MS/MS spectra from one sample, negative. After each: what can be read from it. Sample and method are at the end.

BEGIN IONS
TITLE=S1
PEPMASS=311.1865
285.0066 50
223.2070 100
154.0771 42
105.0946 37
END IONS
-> Ion formula C17H27O5-; adduct and structure open. A better scan would help confirm this. The spectrum may be mixed. It comes off at 18.2 min. CE 30.

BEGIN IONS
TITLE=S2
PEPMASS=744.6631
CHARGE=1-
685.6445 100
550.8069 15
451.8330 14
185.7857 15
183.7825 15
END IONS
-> Best ion formula, uncertain: C44H88NO7-. The selected precursor is its M+2 isotope peak. It comes off at 18.2 min. CE 30.

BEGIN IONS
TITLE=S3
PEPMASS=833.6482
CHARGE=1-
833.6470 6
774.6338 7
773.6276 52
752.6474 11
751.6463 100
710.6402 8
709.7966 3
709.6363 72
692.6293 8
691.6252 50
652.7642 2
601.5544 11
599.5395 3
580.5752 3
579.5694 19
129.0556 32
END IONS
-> Losses from the precursor: C2H4O2 to 773.6276. It comes off at 18.2 min. CE 30.

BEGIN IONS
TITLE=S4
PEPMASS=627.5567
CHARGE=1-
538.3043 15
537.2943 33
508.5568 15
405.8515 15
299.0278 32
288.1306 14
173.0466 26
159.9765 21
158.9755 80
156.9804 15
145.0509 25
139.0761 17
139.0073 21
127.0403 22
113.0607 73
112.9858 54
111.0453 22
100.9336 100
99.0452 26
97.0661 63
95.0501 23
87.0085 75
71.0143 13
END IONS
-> No annotation. It comes off at 18.2 min. CE 30.

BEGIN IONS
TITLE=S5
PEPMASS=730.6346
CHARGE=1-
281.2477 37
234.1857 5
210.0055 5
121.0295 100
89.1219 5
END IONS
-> A weak lead: Cer 41:0;O4, C41H83NO5, [M+CH3COO]-. The selected precursor is its M+2 isotope peak. It comes off at 18.2 min. CE 30.

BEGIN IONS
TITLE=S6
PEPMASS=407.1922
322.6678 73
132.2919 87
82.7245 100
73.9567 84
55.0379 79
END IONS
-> Best ion formula, uncertain: C18H31O10-. This ion alone may not settle the call. Much of the strong signal is not assigned to this ion. It comes off at 18.2 min. CE 30.

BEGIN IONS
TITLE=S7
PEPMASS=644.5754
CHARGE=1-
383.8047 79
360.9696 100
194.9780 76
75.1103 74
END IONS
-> Reads as inorganic or metal-containing ion. It comes off at 18.2 min. CE 30.

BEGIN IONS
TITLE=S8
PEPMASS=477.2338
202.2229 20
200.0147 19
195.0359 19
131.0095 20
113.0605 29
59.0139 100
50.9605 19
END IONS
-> Best ion formula, uncertain: C22H37O11-. A better scan would help confirm this. The spectrum may be mixed. It comes off at 18.2 min. CE 30.
Peak assignments: 59.0139 C2H3O2-; 113.0605 C6H9O2-

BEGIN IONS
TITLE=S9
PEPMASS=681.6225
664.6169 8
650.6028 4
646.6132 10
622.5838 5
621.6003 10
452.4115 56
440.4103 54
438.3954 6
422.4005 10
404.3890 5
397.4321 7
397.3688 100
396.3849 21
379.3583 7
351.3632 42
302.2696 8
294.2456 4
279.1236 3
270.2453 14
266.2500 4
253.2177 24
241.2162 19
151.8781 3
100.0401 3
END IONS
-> A weak lead: Cer 40:1;O2, C40H79NO3, [M+CH3COO]-. The selected precursor is its M+1 isotope peak. The spectrum may be mixed. It comes off at 18.2 min. CE 30.

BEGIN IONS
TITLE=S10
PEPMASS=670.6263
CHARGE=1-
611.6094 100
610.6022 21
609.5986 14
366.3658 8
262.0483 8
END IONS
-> Reads as inorganic or metal-containing ion. It comes off at 18.2 min. CE 30.

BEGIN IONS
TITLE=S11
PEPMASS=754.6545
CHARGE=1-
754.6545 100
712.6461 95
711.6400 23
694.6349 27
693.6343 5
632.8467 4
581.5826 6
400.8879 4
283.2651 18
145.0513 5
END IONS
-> Ranked ion formulas (unconfirmed): C45H88NO7-, score 0.57. Assuming C45H88NO7-: fragment formulas: 712.6461 C43H86NO6-, 694.6349 C43H84NO5-, 283.2651 C18H35O2-, 145.0513 C6H9O4-. Losses from the precursor: C2H2O to 712.6461, C2H4O2 to 694.6349. It comes off at 18.2 min. CE 30.

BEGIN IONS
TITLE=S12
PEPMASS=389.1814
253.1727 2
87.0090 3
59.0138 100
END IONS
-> Best ion formula, uncertain: C18H29O9-. The spectrum may be mixed. It comes off at 18.2 min. CE 30.
Peak assignments: 59.0138 C2H3O2-

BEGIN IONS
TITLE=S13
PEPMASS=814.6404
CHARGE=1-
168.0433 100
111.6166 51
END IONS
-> A weak lead: HexCer 38:1;O2, C44H85NO8, [M+CH3COO]-. A better scan would help confirm this. It comes off at 18.2 min. CE 30.
Peak assignments: 168.0433 C8H8O4-•

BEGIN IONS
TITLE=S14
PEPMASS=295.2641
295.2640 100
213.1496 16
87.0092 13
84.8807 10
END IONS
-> Ion formula C19H35O2-; adduct and structure open. Possibly formed in the source. The spectrum may be mixed. It comes off at 18.2 min. CE 30.

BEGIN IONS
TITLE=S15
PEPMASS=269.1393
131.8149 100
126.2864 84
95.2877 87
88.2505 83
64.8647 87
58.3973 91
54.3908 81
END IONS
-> Best ion formula, uncertain: C14H21O5-. A better scan would help confirm this. The spectrum may be mixed. It comes off at 18.2 min. CE 30.

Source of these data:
Organism or sample type: Caenorhabditis elegans
Instrument: Thermo Orbitrap ID-X Tribrid
Study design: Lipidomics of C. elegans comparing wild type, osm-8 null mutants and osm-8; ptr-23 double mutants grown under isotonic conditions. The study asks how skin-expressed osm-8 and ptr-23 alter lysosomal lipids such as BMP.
Method: negative mode lipidomics, C18
Medium: NGM plates with OP50, 51 mM NaCl
Material: whole worms (day 1 adults)
Time: day 1 adult
Genotype: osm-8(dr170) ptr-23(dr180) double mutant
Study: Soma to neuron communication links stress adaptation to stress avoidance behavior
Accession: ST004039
